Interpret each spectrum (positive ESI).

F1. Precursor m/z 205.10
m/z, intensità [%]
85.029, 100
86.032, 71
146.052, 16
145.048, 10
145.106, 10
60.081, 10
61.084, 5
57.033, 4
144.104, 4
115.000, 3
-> Reads as inorganic or metal-containing ion. A better scan would help confirm this. Estimated probability 0.78. RT 90 s.

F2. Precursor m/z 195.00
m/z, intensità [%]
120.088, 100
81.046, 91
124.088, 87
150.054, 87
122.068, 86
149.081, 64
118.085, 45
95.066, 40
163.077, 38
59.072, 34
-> No confident match or formula. RT 67 s.

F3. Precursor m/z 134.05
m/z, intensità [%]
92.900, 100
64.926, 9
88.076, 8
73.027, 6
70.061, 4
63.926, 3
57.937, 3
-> Reads as inorganic or metal-containing ion. A better scan would help confirm this. Estimated probability 0.78. RT 42 s.

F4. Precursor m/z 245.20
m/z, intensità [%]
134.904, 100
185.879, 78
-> Reads as inorganic or metal-containing ion. A better scan would help confirm this. Estimated probability 0.78. RT 49 s.

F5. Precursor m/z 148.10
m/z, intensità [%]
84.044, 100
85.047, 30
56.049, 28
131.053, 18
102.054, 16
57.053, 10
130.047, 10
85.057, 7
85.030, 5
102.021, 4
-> Reads as inorganic or metal-containing ion. A better scan would help confirm this. Estimated probability 0.78. RT 66 s.

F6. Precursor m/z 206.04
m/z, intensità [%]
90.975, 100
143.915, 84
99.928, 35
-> Reads as inorganic or metal-containing ion. Estimated probability 0.80. RT 55 s.

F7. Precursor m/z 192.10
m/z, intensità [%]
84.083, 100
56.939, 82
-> Reads as inorganic or metal-containing ion. A better scan would help confirm this. Estimated probability 0.78. RT 55 s.

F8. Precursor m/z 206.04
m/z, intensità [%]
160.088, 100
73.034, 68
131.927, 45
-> Reads as inorganic or metal-containing ion. A better scan would help confirm this. Estimated probability 0.78. RT 50 s.

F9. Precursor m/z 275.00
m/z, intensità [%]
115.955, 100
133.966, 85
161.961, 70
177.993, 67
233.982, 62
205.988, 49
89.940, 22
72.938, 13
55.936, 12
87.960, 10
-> Reads as inorganic or metal-containing ion. Estimated probability 0.80. RT 91 s.

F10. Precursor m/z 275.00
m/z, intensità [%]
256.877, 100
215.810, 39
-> Reads as inorganic or metal-containing ion. A better scan would help confirm this. Estimated probability 0.78. RT 49 s.

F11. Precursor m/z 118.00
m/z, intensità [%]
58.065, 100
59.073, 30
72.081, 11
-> Reads as inorganic or metal-containing ion. A better scan would help confirm this. Estimated probability 0.78. RT 66 s.

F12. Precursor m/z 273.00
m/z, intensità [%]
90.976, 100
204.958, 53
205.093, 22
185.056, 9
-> Reads as inorganic or metal-containing ion. Estimated probability 0.80. RT 57 s.

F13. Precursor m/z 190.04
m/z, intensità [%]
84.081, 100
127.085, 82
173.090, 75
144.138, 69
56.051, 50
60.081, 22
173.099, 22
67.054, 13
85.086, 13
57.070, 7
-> Reads as inorganic or metal-containing ion. A better scan would help confirm this. Estimated probability 0.78. RT 68 s.

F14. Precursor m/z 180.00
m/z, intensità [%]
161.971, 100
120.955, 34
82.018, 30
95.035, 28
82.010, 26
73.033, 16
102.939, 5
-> Reads as inorganic or metal-containing ion. A better scan would help confirm this. Estimated probability 0.78. RT 51 s.

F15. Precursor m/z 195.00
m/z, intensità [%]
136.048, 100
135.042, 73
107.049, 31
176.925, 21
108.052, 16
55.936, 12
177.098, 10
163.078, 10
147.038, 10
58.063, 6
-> Reads as inorganic or metal-containing ion. A better scan would help confirm this. Estimated probability 0.78. RT 46 s.

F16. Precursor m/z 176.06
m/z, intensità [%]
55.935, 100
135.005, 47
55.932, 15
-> Reads as inorganic or metal-containing ion. A better scan would help confirm this. Estimated probability 0.78. RT 52 s.

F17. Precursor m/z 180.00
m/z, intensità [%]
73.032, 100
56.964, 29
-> Reads as inorganic or metal-containing ion. A better scan would help confirm this. Estimated probability 0.78. RT 43 s.

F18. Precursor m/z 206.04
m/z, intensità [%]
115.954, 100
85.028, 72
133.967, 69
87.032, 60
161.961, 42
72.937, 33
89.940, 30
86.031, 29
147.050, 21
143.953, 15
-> Reads as inorganic or metal-containing ion. Estimated probability 0.80. RT 91 s.

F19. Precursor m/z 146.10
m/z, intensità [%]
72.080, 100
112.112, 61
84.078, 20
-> Reads as inorganic or metal-containing ion. A better scan would help confirm this. Estimated probability 0.77. RT 61 s.

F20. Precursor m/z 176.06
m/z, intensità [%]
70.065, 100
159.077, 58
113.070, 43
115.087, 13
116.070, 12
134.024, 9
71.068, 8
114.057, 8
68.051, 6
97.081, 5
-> Reads as inorganic or metal-containing ion. A better scan would help confirm this. Estimated probability 0.78. RT 65 s.

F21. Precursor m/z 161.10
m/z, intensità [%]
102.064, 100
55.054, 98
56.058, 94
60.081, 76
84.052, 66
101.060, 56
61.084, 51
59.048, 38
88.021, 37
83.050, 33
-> Reads as inorganic or metal-containing ion. A better scan would help confirm this. Estimated probability 0.78. RT 71 s.

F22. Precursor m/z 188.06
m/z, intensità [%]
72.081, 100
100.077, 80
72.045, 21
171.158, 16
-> Reads as inorganic or metal-containing ion. A better scan would help confirm this. Estimated probability 0.78. RT 63 s.

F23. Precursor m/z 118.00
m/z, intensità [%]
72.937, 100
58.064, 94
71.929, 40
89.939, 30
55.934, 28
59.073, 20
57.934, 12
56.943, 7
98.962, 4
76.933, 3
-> Reads as inorganic or metal-containing ion. Estimated probability 0.80. RT 43 s.

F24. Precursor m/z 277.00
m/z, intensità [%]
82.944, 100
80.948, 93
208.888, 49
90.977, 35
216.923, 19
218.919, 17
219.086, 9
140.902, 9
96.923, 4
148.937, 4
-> Reads as inorganic or metal-containing ion. Estimated probability 0.80. RT 61 s.

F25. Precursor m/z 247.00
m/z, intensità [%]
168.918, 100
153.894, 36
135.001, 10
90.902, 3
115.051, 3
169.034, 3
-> Reads as inorganic or metal-containing ion. Estimated probability 0.80. RT 83 s.

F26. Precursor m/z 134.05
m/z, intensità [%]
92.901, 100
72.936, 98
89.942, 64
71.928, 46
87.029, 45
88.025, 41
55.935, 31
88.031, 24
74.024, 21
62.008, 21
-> Reads as inorganic or metal-containing ion. Estimated probability 0.80. RT 94 s.

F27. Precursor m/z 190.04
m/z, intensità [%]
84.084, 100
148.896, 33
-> Reads as inorganic or metal-containing ion. A better scan would help confirm this. Estimated probability 0.78. RT 55 s.

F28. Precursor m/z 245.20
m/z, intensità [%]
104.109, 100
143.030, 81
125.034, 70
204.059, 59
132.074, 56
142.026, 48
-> Reads as inorganic or metal-containing ion. A better scan would help confirm this. Estimated probability 0.78. RT 64 s.

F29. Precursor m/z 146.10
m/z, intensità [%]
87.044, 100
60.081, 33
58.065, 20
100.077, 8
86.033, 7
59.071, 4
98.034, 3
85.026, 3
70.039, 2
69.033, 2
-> Reads as inorganic or metal-containing ion. A better scan would help confirm this. Estimated probability 0.78. RT 66 s.

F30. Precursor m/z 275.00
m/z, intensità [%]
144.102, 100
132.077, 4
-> Reads as inorganic or metal-containing ion. A better scan would help confirm this. Estimated probability 0.78. RT 67 s.

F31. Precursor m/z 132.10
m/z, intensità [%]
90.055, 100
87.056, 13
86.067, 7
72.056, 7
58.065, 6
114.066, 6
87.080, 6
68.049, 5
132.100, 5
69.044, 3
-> Fragments with one fitting formula: 87.080 C5H11O+, 72.056 C2H6N3+, 58.065 C3H8N+. The spectrum may be mixed. RT 66 s.

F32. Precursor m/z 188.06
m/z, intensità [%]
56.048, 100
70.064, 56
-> Reads as inorganic or metal-containing ion. A better scan would help confirm this. Estimated probability 0.78. RT 76 s.

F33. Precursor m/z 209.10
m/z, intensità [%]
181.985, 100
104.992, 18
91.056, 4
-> Reads as inorganic or metal-containing ion. A better scan would help confirm this. Estimated probability 0.78. RT 67 s.

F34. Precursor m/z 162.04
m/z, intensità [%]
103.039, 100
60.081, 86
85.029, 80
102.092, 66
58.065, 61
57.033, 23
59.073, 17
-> Fragments with one fitting formula: 103.039 C4H7O3+, 85.029 C4H5O2+, 58.065 C3H8N+, 57.033 C3H5O+. Possible markers: 85.029 (the acylcarnitine marker). RT 65 s.

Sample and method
Organism or sample type: Mus musculus
Instrument: ABI Sciex 5600 TripleTOF
Treatment: none (chow diet)
Material: serum
Genotype: Ahr heterozygous (Ahr+/-)
Sample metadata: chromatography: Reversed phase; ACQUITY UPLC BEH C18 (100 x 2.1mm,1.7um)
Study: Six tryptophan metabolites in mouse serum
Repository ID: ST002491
